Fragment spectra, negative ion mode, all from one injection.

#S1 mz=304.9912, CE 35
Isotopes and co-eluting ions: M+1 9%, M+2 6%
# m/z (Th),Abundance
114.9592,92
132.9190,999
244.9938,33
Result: Likely inorganic or metal-containing ion. Retention 1003 s.

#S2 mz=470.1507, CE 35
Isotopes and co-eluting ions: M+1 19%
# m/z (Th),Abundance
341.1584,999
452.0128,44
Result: Candidate ion formulas, none certain: C25H23F3N3OS- 0.45. Retention 1003 s.

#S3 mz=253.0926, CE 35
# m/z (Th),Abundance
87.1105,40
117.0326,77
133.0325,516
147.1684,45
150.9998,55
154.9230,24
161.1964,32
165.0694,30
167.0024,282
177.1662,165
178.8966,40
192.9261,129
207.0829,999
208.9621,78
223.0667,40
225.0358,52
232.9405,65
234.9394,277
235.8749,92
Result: Best ion formula, uncertain: C9H17O8-. A better scan would help confirm this. Some main peaks are unassigned, so the spectrum may be mixed. Retention 1004 s.

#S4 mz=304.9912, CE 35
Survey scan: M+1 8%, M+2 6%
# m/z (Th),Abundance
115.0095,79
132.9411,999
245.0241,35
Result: Likely inorganic or metal-containing ion. A better scan would help confirm this. Retention 1005 s.

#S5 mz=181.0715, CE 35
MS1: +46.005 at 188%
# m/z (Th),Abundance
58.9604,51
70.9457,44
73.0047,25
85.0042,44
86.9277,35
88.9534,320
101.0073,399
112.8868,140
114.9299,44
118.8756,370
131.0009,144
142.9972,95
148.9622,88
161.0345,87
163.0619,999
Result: [M-H]- of C6H14O6; probably Mannitol, OCC(O)C(O)C(O)C(O)CO or a near isomer. Some main peaks are unassigned, so the spectrum may be mixed. Retention 1008 s.

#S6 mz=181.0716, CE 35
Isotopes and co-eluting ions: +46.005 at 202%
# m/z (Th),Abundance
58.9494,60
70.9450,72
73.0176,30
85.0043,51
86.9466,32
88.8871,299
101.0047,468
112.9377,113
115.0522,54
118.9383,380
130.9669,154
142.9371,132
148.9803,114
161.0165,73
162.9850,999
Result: Best ion formula, uncertain: C6H13O6-. Some main peaks are unassigned, so the spectrum may be mixed. Retention 1010 s.

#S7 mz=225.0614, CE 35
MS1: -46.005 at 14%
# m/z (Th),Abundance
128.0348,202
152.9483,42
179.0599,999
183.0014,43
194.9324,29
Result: Best ion formula, uncertain: C7H13O8-. Retention 1021 s.

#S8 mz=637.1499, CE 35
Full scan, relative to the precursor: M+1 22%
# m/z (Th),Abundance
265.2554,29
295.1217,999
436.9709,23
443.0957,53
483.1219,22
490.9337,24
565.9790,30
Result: Candidate ion formulas, none certain: C20H34N2O19P- 0.56. If right, neutral C20H35N2O19P, [M-H]-. Retention 1031 s.

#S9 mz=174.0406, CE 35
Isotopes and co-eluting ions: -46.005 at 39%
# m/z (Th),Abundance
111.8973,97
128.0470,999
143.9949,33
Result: Best ion formula, uncertain: C6H8NO5-. Retention 1043 s.

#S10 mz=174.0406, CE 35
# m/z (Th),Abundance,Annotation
101.8731,99,
111.8797,63,
113.9687,82,
128.0345,999,C5H6NO3- loss of CH2O2
129.8266,55,
132.1120,38,
144.0373,65,
146.1037,21,
155.8956,36,
Result: Best ion formula, uncertain: C6H8NO5-. A better scan would help confirm this. The spectrum may be mixed. Retention 1046 s.

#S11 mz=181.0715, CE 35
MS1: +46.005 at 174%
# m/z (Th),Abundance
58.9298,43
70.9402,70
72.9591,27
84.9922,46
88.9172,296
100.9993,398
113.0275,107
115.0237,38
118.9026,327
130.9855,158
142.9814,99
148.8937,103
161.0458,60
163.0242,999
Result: Best ion formula, uncertain: C6H13O6-. Some main peaks are unassigned, so the spectrum may be mixed. Retention 1048 s.

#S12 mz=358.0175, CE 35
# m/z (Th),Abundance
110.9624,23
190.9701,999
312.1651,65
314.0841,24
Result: Likely inorganic or metal-containing ion. Retention 1049 s.

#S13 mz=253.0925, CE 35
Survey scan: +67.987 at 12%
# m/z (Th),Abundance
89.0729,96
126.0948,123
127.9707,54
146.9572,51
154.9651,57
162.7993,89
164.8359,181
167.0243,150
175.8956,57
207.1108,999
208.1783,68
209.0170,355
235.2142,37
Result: Best ion formula, uncertain: C9H17O8-. A better scan would help confirm this. Some main peaks are unassigned, so the spectrum may be mixed. Retention 1055 s.

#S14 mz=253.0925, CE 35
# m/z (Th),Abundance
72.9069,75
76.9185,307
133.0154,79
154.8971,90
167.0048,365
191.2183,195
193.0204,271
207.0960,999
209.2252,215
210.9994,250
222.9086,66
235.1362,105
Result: Best ion formula, uncertain: C9H17O8-. A better scan would help confirm this. Some main peaks are unassigned, so the spectrum may be mixed. Retention 1061 s.

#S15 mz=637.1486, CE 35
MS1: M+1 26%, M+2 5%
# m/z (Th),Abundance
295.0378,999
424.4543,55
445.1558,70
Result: Candidate ion formulas, none certain: C32H30O12P- 0.29. Retention 1063 s.

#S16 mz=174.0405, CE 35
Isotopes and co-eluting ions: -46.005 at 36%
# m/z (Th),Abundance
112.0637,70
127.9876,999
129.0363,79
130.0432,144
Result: Best ion formula, uncertain: C6H8NO5-. Some main peaks are unassigned, so the spectrum may be mixed. Retention 1073 s.

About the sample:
Listed for the study as a whole: Petroselinum crispum, blank sample
MS platform: LTQ-FT (Thermo Fisher Scientific)
Run details: organism: Petroselinum crispum; cultivar: Paramount; treatment: cultivation shelf grown; tissue: root
Title: LC-MS analysis of parsley
